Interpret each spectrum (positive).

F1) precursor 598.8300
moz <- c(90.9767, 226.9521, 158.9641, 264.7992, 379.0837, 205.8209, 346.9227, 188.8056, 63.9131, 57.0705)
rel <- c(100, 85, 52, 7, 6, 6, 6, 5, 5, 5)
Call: Reads as inorganic or metal-containing ion. Confidence 0.80. Retention time: 8.0 min.

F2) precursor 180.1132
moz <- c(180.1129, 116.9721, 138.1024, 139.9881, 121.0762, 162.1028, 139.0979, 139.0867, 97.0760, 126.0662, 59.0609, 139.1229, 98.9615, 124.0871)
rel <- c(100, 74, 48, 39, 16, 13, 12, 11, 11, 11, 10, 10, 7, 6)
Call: C9H14N3O+; most likely C9H13N3O as [M+H]+. No structure assigned. Retention time: 8.0 min.

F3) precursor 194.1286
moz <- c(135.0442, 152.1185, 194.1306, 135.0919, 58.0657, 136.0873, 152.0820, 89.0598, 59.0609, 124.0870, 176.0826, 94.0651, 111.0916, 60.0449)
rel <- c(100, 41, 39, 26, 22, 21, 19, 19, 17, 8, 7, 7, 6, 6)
assignment <- c(NA, "C8H14N3+ (C2H2O lost)", "C10H16N3O+ precursor", "C8H11N2+ (C2H5NO lost)", "C3H8N+", "C7H10N3+ (C3H6O lost)", "C7H10N3O+ (C3H6 lost)", NA, "C2H7N2+", "C6H10N3+ (C4H6O lost)", NA, "C6H8N+", "C6H11N2+ (C4H5NO lost)", "C2H6NO+")
Call: C10H16N3O+; most likely C10H15N3O as [M+H]+. No structure assigned. This scan alone may not settle the call. Confidence 0.79. Retention time: 8.0 min.

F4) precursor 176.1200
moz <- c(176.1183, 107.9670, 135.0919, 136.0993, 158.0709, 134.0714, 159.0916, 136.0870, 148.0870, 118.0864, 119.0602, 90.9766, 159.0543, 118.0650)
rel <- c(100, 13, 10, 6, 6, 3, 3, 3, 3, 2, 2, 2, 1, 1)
assignment <- c("C10H14N3+ precursor", NA, "C8H11N2+ (C2H3N lost)", "C8H12N2+•", NA, "C7H8N3+ (C3H6 lost)", "C10H11N2+ (NH3 lost)", "C7H10N3+ (C3H4 lost)", "C8H10N3+ (C2H4 lost)", NA, "C7H7N2+ (C3H7N lost)", NA, NA, "C8H8N+ (C2H6N2 lost)")
Call: Ion formula probably C10H14N3+. Confidence 0.89. Retention time: 8.1 min.

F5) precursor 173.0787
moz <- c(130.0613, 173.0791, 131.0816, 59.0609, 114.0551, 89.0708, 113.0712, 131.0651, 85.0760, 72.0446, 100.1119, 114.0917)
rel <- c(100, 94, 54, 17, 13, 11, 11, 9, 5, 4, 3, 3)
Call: Low-mass fragments fit 131.0816 C5H11N2O2+, 114.0551 C5H8NO2+, 113.0712 C5H9N2O+. Formula: undetermined. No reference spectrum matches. Retention time: 8.1 min.

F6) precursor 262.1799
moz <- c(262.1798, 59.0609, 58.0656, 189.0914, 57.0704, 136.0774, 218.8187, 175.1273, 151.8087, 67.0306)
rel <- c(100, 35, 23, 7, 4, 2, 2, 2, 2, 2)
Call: Ion formula probably C16H24NO2+. This scan alone may not settle the call. Retention time: 8.1 min.

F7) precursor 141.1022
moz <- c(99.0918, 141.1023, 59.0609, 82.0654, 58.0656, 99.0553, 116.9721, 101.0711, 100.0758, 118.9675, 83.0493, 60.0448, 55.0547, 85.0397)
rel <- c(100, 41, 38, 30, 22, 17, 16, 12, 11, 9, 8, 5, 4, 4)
assignment <- c("C5H11N2+ (C2H2O lost)", "C7H13N2O+ precursor", "C2H7N2+ (C5H6O lost)", "C5H8N+ (C2H5NO lost)", "C3H8N+ (C4H5NO lost)", "C4H7N2O+ (C3H6 lost)", NA, "C4H9N2O+ (C3H4 lost)", "C5H10NO+ (C2H3N lost)", NA, "C5H7O+ (C2H6N2 lost)", "C2H6NO+ (C5H7N lost)", NA, NA)
Call: C7H13N2O+; most likely C7H12N2O as [M+H]+. No structure assigned. Confidence 0.83. Retention time: 8.1 min.

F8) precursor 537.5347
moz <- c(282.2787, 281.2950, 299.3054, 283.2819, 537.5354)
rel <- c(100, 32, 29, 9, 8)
assignment <- c("C18H36NO+", "C18H37N2+", "C18H39N2O+", NA, "C34H69N2O2+ precursor")
Call: [M+H]+ of C34H68N2O2; a weak lead is N-[2-(hexadecanoylamino)ethyl]hexadecanamide, CCCCCCCCCCCCCCCC(=O)NCCNC(=O)CCCCCCCCCCCCCCC or something close to it. Class: Fatty Acyls. Confidence 0.68. Retention time: 8.1 min.
Candidates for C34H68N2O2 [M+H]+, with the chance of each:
N-[2-(hexadecanoylamino)ethyl]hexadecanamide, CCCCCCCCCCCCCCCC(=O)NCCNC(=O)CCCCCCCCCCCCCCC, p=0.68
something else, p=0.32

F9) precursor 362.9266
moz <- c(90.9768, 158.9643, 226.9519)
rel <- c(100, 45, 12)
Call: Likely salt cluster ion: C5H5O10Na6+. Confidence 0.94. Retention time: 8.1 min.

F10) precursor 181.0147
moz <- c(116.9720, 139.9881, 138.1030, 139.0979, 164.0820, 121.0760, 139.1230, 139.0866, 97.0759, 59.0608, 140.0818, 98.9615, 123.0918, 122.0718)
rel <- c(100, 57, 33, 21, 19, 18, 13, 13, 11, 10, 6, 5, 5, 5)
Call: Likely nickel adduct ion: NiC6H9N3+. Confidence 0.54. Retention time: 8.1 min.

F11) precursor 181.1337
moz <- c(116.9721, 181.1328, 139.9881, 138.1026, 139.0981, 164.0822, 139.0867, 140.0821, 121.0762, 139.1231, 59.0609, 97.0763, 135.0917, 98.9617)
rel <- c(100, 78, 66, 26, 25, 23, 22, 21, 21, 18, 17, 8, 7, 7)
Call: Losses from the precursor: C2H2O to 139.1231, C3H6 to 139.0867. Low-mass fragments fit 139.1231 C8H15N2+, 139.0981 C6H11N4+, 139.0867 C7H11N2O+, 138.1026 C7H12N3+, 135.0917 C8H11N2+, 121.0762 C7H9N2+, 97.0763 C5H9N2+, 59.0609 C2H7N2+. Formula: undetermined. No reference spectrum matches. Retention time: 8.1 min.

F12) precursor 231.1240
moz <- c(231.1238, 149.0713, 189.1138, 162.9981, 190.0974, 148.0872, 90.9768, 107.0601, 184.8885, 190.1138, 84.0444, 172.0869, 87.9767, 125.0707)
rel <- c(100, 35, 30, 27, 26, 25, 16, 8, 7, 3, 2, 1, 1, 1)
assignment <- c("C12H15N4O+ precursor", "C8H9N2O+ (C4H6N2 lost)", "C10H13N4+ (C2H2O lost)", NA, "C10H12N3O+ (C2H3N lost)", "C8H10N3+ (C4H5NO lost)", NA, "C6H7N2+", NA, NA, "C4H6NO+", "C10H10N3+ (C2H5NO lost)", NA, "C6H9N2O+")
Call: The ion is C12H15N4O+. This scan alone may not settle the call. Confidence 0.97. Retention time: 8.2 min.

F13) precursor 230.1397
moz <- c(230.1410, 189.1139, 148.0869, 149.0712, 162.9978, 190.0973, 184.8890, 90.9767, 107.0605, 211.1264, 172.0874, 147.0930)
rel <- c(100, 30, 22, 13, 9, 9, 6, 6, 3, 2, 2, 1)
assignment <- c("C12H16N5+ precursor", "C10H13N4+ (C2H3N lost)", "C8H10N3+ (C4H6N2 lost)", NA, NA, NA, NA, NA, "C6H7N2+", NA, "C10H10N3+ (C2H6N2 lost)", NA)
Call: Ion formula probably C12H16N5+. Class: Diazines. Confidence 0.81. Retention time: 8.2 min.

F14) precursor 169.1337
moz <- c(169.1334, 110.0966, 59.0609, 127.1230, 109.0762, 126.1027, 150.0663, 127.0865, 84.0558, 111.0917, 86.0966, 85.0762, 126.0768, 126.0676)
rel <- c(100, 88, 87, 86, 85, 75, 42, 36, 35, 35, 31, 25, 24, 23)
assignment <- c("C9H17N2O+ precursor", "C7H12N+ (C2H5NO lost)", "C2H7N2+", "C7H15N2+ (C2H2O lost)", "C6H9N2+ (C3H8O lost)", NA, NA, "C6H11N2O+ (C3H6 lost)", NA, "C6H11N2+ (C3H6O lost)", "C5H12N+ (C4H5NO lost)", "C4H9N2+ (C5H8O lost)", NA, NA)
Call: C9H17N2O+; most likely C9H16N2O as [M+H]+. No structure assigned. Confidence 0.82. Retention time: 8.2 min.

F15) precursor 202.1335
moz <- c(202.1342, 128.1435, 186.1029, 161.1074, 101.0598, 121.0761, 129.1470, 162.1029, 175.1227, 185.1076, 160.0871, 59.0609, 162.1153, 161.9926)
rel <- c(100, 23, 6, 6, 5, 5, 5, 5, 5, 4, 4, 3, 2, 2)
assignment <- c("C12H16N3+ precursor", NA, "C11H12N3+ (CH4 lost)", "C10H13N2+ (C2H3N lost)", NA, "C7H9N2+ (C5H7N lost)", NA, "C9H12N3+ (C3H4 lost)", "C11H15N2+ (HCN lost)", "C12H13N2+ (NH3 lost)", "C9H10N3+ (C3H6 lost)", "C2H7N2+", NA, NA)
Call: Ion formula probably C12H16N3+. Confidence 0.84. Retention time: 8.2 min.

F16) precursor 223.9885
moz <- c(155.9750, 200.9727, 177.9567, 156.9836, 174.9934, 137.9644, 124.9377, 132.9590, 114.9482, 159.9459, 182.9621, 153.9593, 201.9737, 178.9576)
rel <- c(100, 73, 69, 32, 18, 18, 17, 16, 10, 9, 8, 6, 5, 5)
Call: Reads as inorganic or metal-containing ion. Confidence 0.80. Retention time: 8.2 min.

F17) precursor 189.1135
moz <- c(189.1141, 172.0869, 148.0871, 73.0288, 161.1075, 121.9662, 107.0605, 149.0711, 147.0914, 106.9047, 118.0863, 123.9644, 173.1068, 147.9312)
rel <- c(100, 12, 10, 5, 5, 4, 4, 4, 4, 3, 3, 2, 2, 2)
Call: The ion is C10H13N4+. May be an in-source fragment. Retention time: 8.2 min.

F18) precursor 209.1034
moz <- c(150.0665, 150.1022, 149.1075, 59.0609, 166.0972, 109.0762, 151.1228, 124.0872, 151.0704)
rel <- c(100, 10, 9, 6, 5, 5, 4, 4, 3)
assignment <- c("C7H8N3O+ (C2H5NO lost)", "C8H12N3+ (CHNO2 lost)", NA, "C2H7N2+", "C8H12N3O+ (HNCO lost)", "C6H9N2+", NA, NA, NA)
Call: Ion formula probably C9H13N4O2+. Confidence 0.76. Retention time: 8.2 min.

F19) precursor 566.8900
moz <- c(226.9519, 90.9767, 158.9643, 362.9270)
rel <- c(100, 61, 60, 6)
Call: Reads as inorganic or metal-containing ion. Confidence 0.80. Retention time: 8.2 min.

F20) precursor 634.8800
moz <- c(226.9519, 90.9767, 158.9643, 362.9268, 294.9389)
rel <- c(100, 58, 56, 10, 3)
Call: Reads as inorganic or metal-containing ion. Confidence 0.80. Retention time: 8.2 min.

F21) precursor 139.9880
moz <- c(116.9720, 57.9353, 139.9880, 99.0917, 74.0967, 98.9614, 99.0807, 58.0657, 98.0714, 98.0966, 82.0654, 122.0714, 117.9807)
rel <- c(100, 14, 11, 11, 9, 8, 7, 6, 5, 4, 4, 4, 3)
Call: Likely nickel adduct ion: NiC4H6N2+. Confidence 0.60. Retention time: 8.2 min.

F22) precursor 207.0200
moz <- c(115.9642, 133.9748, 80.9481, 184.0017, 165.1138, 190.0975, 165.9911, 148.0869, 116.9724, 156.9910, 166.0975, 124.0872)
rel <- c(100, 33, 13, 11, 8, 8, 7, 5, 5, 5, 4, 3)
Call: Reads as inorganic or metal-containing ion. This scan alone may not settle the call. Confidence 0.78. Retention time: 8.2 min.

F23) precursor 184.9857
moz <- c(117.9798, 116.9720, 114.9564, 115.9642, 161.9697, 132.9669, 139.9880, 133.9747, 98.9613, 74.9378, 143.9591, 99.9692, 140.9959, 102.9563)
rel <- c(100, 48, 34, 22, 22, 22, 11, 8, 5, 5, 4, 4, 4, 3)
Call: Reads as inorganic or metal-containing ion. Confidence 0.80. Retention time: 8.2 min.

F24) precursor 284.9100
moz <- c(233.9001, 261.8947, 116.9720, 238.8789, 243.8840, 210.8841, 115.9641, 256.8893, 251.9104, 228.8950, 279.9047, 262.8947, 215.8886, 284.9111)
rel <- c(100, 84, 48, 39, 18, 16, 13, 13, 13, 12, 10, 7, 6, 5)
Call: Reads as inorganic or metal-containing ion. Confidence 0.80. Retention time: 8.2 min.

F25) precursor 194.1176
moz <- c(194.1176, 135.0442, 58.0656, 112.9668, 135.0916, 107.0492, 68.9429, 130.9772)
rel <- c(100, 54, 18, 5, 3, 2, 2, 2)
assignment <- c("C11H16NO2+ precursor", "C8H7O2+ (C3H9N lost)", "C3H8N+", NA, NA, NA, NA, NA)
Call: C11H16NO2+; most likely C11H15NO2 as [M+H]+. No structure assigned. This scan alone may not settle the call. Confidence 0.82. Retention time: 8.2 min.
Candidates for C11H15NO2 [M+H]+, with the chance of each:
Butyl 4-aminobenzoate, CCCCOC(=O)c1ccc(N)cc1, p=0.09
1,3-Benzodioxolylbutanamine, CCC(N)Cc1ccc2c(c1)OCO2, p=0.03
something else, p=0.88

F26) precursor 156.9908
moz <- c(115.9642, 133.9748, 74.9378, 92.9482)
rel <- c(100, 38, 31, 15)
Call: Reads as inorganic or metal-containing ion. Confidence 0.80. Retention time: 8.3 min.

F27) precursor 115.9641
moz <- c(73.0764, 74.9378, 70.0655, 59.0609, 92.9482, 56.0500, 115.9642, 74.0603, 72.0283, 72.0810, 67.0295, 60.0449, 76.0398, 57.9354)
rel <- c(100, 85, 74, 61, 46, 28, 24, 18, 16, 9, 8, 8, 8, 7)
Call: Likely nickel adduct ion: NiC2H4NO+. This scan alone may not settle the call. Confidence 0.76. Retention time: 8.3 min.

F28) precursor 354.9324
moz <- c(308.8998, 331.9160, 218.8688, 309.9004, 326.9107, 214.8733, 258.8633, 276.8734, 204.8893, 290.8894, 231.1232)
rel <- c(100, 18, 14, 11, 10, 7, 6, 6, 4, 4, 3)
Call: Reads as inorganic or metal-containing ion. Confidence 0.80. Retention time: 8.3 min.

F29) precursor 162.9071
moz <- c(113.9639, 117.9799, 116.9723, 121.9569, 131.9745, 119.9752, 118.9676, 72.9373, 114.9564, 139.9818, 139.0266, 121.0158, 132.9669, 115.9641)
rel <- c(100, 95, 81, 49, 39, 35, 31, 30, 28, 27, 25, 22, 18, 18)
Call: Reads as inorganic or metal-containing ion. Confidence 0.80. Retention time: 8.3 min.

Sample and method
Acquired on: Q Exactive
Preparation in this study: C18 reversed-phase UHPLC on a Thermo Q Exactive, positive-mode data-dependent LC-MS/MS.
Run details: run type: standard; material: standard mix; method: C18 reversed-phase UHPLC, Q Exactive, positive mode
Study: EMP 500 Metabolomics
